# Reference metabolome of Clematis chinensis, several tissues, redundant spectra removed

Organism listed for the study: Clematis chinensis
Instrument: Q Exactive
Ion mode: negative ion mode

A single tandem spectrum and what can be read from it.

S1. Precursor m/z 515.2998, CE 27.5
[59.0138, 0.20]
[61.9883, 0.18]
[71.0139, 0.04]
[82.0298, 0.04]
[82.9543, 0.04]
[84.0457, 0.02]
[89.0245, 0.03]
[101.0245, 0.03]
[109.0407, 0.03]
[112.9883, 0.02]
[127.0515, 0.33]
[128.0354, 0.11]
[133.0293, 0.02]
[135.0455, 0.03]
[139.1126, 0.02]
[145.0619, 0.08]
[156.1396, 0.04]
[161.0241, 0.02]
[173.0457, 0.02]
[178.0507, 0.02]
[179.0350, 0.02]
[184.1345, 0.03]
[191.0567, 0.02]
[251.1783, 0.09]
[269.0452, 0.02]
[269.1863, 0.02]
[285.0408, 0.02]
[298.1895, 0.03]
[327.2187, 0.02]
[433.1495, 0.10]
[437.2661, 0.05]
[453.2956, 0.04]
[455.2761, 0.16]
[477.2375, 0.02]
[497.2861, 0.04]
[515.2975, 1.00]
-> Ion formula probably C26H39N6O5-.
Annotated peaks: 59.0138 = C2H3O2-; 71.0139 = C3H3O2-; 82.0298 = C4H4NO-; 84.0457 = C4H6NO-; 89.0245 = C3H5O3-; 101.0245 = C4H5O3-; 109.0407 = C5H5N2O-; 112.9883 = C4HO4-; 127.0515 = C5H7N2O2-; 128.0354 = C5H6NO3-; 133.0293 = C8H5O2-; 135.0455 = C8H7O2-; 139.1126 = C9H15O-; 145.0619 = C5H9N2O3-; 156.1396 = C9H18NO-; 161.0241 = C9H5O3-; 173.0457 = C7H9O5-; 178.0507 = C9H8NO3-; 179.0350 = C9H7O4-; 184.1345 = C10H18NO2-; 269.0452 = C15H9O5-; 298.1895 = C13H24N5O3-; 437.2661 = C24H33N6O2-; 455.2761 = C24H35N6O3-; 515.2975 = C26H39N6O5- precursor
